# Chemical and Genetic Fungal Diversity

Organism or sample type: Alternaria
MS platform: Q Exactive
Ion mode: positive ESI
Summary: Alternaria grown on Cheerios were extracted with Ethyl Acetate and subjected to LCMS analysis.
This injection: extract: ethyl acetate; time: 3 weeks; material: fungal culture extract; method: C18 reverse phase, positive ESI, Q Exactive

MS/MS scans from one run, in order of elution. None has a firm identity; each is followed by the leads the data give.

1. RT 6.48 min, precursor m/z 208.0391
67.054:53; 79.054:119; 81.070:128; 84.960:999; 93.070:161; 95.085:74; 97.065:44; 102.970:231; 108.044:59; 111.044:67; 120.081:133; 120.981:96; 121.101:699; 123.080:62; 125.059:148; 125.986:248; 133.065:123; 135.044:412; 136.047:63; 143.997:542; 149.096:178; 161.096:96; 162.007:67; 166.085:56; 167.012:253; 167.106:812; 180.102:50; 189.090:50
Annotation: Probably not a sample metabolite as such: calcium adduct ion, CaC7H10N3O2+. Confidence 0.53.

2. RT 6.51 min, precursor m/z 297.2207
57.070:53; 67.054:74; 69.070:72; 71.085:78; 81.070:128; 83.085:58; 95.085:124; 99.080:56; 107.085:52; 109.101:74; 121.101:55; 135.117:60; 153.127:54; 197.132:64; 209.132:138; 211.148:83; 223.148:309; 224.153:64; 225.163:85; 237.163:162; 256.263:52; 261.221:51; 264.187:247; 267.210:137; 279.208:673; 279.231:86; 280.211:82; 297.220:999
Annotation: Losses from the precursor: CH2O to 267.210. Composition C21H29O+; not identified further. Confidence 0.96.

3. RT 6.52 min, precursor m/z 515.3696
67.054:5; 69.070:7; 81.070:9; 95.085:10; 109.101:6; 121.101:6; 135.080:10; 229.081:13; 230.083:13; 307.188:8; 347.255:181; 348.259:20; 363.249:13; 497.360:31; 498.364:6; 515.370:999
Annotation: Losses from the precursor: H2O to 497.360. Likely formula C30H52O5 ([M+Na]+, ion C30H52NaO5+). Confidence 0.80.

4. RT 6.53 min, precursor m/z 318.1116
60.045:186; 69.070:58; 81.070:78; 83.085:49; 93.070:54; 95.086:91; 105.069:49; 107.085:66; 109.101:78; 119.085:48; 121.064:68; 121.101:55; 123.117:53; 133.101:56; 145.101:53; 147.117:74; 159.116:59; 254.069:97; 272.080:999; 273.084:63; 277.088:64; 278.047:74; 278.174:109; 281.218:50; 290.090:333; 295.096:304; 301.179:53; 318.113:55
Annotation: By mass alone: 147.117 C11H15+, 121.064 C8H9O+, 109.101 C8H13+, 107.085 C8H11+, 95.086 C7H11+, 81.070 C6H9+, 69.070 C5H9+, 60.045 C2H6NO+. Formula: undetermined. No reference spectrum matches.

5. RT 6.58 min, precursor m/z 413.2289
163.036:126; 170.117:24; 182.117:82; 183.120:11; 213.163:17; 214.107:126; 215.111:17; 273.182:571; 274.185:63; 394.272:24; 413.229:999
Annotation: [M+Na]+ of C23H34O5; a weak lead is Tricycloalternarene D, CC(=O)COC(C)CCCC(C)C1=CCC2(C)OC3=C(CC12)C(=O)C(O)CC3 or something close to it. Confidence 0.50.
Chance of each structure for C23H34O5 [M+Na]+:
  Tricycloalternarene D, CC(=O)COC(C)CCCC(C)C1=CCC2(C)OC3=C(CC12)C(=O)C(O)CC3 42%
  CC(=O)OCC(C)CCCC(C)C1=CCC2(C)OC3=C(CC12)C(=O)C(O)CC3 10%
  something else 48%

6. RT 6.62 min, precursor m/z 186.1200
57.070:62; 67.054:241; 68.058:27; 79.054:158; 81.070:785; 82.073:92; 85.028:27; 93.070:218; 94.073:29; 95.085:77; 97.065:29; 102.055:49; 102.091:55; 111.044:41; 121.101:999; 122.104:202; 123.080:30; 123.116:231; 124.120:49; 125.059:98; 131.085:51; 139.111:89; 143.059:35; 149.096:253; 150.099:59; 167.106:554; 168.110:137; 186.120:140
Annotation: Likely formula C10H16O3 ([M+H]+, ion C10H17O3+). What was isolated is the M+1 isotope of that ion. Confidence 0.88.

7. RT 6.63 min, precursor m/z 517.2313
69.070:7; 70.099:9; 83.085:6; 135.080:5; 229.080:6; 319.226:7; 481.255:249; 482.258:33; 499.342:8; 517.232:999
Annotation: Losses from the precursor: HCl to 481.255. Likely formula C27H39ClO6 ([M+Na]+, ion C27H39ClNaO6+). Confidence 0.82.

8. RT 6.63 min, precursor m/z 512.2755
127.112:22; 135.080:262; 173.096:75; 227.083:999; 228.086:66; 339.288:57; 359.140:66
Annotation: Likely formula C27H39ClO6 ([M+NH4]+, ion C27H43ClNO6+). Likely class: Benzene and substituted derivatives. Confidence 0.81.
Chance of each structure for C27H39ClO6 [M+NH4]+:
  CCCCOCCOCC(O)COc1ccc(C(C)(C)c2ccc(OCC(O)CCl)cc2)cc1 (in silico) 19%
  something else 81%
